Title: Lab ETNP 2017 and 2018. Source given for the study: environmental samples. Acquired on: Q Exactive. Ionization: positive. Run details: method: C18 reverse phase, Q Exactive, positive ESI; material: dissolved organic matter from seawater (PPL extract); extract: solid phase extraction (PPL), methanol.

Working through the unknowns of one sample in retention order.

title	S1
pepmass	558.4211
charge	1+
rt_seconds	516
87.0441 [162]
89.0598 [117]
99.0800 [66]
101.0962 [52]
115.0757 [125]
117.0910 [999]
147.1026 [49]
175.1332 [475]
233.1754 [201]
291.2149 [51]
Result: [M+NH4]+ of C27H56O10; best candidate, uncertain: PPG (9), CC(O)COC(C)COC(C)COC(C)COC(C)COC(C)COC(C)COC(C)COC(C)CO.
Peak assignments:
233.1754 C12H25O4+
175.1332 C9H19O3+
147.1026 C7H15O3+
117.0910 C6H13O2+
115.0757 C6H11O2+
101.0962 C6H13O+
99.0800 C6H11O+
89.0598 C4H9O2+
87.0441 C4H7O2+
Possible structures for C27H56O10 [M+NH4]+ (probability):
PPG (9), CC(O)COC(C)COC(C)COC(C)COC(C)COC(C)COC(C)COC(C)COC(C)CO (65%)
none of these (35%)

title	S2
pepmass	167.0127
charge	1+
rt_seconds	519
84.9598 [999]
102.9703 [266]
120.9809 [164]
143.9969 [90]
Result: Reads as inorganic or metal-containing ion.

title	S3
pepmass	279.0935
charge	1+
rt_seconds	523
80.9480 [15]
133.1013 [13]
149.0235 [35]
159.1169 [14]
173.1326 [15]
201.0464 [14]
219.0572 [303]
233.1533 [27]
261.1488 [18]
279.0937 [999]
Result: The ion is C18H16OP+.

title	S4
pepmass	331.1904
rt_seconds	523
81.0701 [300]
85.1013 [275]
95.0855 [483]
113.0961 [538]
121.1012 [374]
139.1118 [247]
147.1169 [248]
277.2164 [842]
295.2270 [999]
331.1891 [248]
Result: The ion is C20H27O4+.
Peak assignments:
331.1891 C20H27O4+ (precursor)
147.1169 C11H15+
139.1118 C9H15O+
121.1012 C9H13+
113.0961 C7H13O+
95.0855 C7H11+
85.1013 C6H13+
81.0701 C6H9+

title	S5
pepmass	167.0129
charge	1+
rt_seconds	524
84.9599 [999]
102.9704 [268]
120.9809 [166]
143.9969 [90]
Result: Reads as inorganic or metal-containing ion.

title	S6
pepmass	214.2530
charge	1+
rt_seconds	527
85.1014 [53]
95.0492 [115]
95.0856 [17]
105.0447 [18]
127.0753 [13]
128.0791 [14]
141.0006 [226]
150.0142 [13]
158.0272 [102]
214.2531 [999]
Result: Tentative composition C14H32N+.

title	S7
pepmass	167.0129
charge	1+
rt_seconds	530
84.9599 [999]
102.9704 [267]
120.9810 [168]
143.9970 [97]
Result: Reads as inorganic or metal-containing ion.

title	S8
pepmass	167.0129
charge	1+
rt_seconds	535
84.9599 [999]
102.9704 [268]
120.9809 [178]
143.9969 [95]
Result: Reads as inorganic or metal-containing ion.

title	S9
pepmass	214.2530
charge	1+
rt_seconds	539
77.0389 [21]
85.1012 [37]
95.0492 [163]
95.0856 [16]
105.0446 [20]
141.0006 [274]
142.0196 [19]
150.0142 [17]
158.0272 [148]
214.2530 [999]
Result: Tentative composition C14H32N+.

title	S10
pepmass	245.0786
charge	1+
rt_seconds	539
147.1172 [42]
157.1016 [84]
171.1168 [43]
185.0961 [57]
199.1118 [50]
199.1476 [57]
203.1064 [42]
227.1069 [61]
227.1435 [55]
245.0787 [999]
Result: Tentative composition C12H14NaO4+.

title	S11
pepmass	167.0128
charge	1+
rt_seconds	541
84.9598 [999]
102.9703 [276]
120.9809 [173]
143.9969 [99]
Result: Reads as inorganic or metal-containing ion.

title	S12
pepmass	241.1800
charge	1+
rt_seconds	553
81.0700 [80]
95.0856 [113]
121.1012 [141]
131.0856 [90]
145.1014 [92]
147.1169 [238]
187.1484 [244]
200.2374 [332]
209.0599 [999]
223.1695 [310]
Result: The ion is C14H25O3+. Some main peaks are unassigned, so the spectrum may be mixed.

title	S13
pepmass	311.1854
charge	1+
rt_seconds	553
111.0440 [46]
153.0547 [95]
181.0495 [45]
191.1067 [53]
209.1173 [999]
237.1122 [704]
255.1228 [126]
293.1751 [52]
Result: Tentative composition C17H27O5+.
Peak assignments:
293.1751 C17H25O4+ (H2O lost)
255.1228 C13H19O5+ (C4H8 lost)
237.1122 C13H17O4+ (C4H10O lost)
209.1173 C12H17O3+
191.1067 C12H15O2+
181.0495 C9H9O4+
153.0547 C8H9O3+
111.0440 C6H7O2+

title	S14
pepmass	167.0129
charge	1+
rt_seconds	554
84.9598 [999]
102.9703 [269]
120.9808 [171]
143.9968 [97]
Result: Reads as inorganic or metal-containing ion.

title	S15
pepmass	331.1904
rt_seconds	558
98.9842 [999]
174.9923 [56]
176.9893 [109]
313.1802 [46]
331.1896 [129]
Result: The ion is C20H27O4+. This scan alone may not settle the call. Some main peaks are unassigned, so the spectrum may be mixed.

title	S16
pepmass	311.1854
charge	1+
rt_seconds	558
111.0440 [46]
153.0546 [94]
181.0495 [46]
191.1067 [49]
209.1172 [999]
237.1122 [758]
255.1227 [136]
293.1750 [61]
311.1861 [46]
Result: Tentative composition C17H27O5+.
Peak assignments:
311.1861 C17H27O5+ (precursor)
293.1750 C17H25O4+ (H2O lost)
255.1227 C13H19O5+ (C4H8 lost)
237.1122 C13H17O4+ (C4H10O lost)
209.1172 C12H17O3+
191.1067 C12H15O2+
181.0495 C9H9O4+
153.0546 C8H9O3+
111.0440 C6H7O2+

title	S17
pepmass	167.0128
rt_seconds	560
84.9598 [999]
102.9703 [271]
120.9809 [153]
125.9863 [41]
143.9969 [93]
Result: Reads as inorganic or metal-containing ion.

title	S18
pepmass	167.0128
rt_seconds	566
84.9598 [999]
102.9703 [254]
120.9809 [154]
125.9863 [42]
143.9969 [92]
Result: Reads as inorganic or metal-containing ion.

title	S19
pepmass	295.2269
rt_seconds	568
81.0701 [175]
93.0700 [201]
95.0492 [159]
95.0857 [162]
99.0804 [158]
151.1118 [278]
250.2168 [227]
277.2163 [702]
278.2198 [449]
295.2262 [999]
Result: A weak lead: FA 18:3;O, C18H30O3, [M+H]+.
Peak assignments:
295.2262 C18H31O3+ (precursor)
277.2163 C18H29O2+ (H2O lost)
151.1118 C10H15O+
99.0804 C6H11O+
95.0857 C7H11+
95.0492 C6H7O+
93.0700 C7H9+
81.0701 C6H9+

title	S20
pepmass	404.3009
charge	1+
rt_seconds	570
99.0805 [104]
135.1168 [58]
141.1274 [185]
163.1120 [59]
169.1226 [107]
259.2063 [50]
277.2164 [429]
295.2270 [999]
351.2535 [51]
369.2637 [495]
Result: A weak lead: MG 18:2;O2, C21H38O6, [M+NH4]+.
Peak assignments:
369.2637 C21H37O5+ (H2O + NH3 lost)
351.2535 C21H35O4+ (2 H2O + NH3 lost)
295.2270 C18H31O3+
277.2164 C18H29O2+
259.2063 C18H27O+
169.1226 C10H17O2+
163.1120 C11H15O+
141.1274 C9H17O+
135.1168 C10H15+
99.0805 C6H11O+

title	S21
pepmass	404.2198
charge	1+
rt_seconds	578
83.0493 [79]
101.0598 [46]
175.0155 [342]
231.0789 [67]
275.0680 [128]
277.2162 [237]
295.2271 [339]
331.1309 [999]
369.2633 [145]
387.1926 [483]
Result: Reads as metal adduct ion.

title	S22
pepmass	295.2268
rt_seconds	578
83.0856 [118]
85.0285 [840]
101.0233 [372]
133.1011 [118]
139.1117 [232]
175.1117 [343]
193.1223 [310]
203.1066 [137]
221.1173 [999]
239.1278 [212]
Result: The ion is C18H31O3+. This scan alone may not settle the call.
Peak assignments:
193.1223 C12H17O2+
139.1117 C9H15O+
133.1011 C10H13+
101.0233 C4H5O3+
85.0285 C4H5O2+
83.0856 C6H11+

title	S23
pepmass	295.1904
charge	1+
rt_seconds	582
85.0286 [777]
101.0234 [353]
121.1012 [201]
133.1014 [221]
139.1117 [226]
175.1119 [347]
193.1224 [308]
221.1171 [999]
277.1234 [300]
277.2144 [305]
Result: C17H27O4+; most likely C17H26O4 as [M+H]+. No structure assigned.
Peak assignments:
221.1171 C13H17O3+ (C4H10O lost)
193.1224 C12H17O2+
175.1119 C12H15O+
139.1117 C9H15O+
133.1014 C10H13+
121.1012 C9H13+
101.0234 C4H5O3+
85.0286 C4H5O2+

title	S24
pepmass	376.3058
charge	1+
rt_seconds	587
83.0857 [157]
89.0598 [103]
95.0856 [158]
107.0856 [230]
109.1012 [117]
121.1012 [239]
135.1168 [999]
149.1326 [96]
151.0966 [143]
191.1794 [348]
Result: C20H42NO5+; most likely C20H38O5 as [M+NH4]+. No structure assigned.
Peak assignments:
191.1794 C14H23+
151.0966 C6H15O4+
149.1326 C11H17+
135.1168 C10H15+
121.1012 C9H13+
109.1012 C8H13+
107.0856 C8H11+
95.0856 C7H11+
83.0857 C6H11+

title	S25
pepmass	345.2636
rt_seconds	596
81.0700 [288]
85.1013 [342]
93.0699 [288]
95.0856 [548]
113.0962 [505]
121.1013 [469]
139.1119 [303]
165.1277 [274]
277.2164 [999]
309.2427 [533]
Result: A weak lead: FA 18:1;O3 methyl ester, C19H36O5, [M+H]+.
Peak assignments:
309.2427 C19H33O3+ (2 H2O lost)
277.2164 C18H29O2+ (CH8O3 lost)
165.1277 C11H17O+
139.1119 C9H15O+
121.1013 C9H13+
113.0962 C7H13O+
95.0856 C7H11+
93.0699 C7H9+
85.1013 C6H13+
81.0700 C6H9+

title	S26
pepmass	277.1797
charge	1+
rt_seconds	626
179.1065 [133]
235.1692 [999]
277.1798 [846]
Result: C17H25O3+; most likely C17H24O3 as [M+H]+. No structure assigned.
Peak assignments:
277.1798 C17H25O3+ (precursor)
235.1692 C15H23O2+ (C2H2O lost)
179.1065 C11H15O2+ (C6H10O lost)
Possible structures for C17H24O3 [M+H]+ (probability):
(3,6-ditert-butyl-2-formylphenyl) acetate, CC(=O)Oc1c(C(C)(C)C)ccc(C(C)(C)C)c1C=O (9%)
(2,6-ditert-butyl-4-formylphenyl) acetate, CC(=O)Oc1c(C(C)(C)C)cc(C=O)cc1C(C)(C)C (4%)
CC(=O)OC=C1C=C(C(C)(C)C)C(=O)C(C(C)(C)C)=C1 (3%)
none of these (84%)

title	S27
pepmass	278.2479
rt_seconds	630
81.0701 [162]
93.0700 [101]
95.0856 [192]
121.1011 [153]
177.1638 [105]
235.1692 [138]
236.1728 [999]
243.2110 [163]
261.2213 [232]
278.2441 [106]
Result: Tentative composition C18H32NO+.

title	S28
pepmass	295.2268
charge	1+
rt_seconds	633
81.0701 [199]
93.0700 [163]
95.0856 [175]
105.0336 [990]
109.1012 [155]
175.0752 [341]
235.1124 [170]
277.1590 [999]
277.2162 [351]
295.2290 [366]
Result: The ion is C18H31O3+.
Peak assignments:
295.2290 C18H31O3+ (precursor)
277.2162 C18H29O2+ (H2O lost)
109.1012 C8H13+
105.0336 C7H5O+
95.0856 C7H11+
93.0700 C7H9+
81.0701 C6H9+

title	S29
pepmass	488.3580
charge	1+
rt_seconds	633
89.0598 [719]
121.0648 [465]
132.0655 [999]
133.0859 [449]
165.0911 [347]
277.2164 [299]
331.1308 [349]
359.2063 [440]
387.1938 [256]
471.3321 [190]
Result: Tentative composition C26H50NO7+.
Peak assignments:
471.3321 C26H47O7+ (NH3 lost)
359.2063 C18H31O7+
165.0911 C10H13O2+
121.0648 C8H9O+

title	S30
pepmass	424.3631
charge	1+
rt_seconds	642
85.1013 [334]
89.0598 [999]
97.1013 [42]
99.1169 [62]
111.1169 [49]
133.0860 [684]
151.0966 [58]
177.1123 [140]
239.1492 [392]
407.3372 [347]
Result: [M+NH4]+ of C22H46O6; probably Laureth-5, CCCCCCCCCCCCOCCOCCOCCOCCOCCO or a near isomer.
Peak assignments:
407.3372 C22H47O6+ (NH3 lost)
239.1492 C10H23O6+
151.0966 C6H15O4+
111.1169 C8H15+
99.1169 C7H15+
97.1013 C7H13+
85.1013 C6H13+
Possible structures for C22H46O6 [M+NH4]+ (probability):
Laureth-5, CCCCCCCCCCCCOCCOCCOCCOCCOCCO (82%)
none of these (18%)
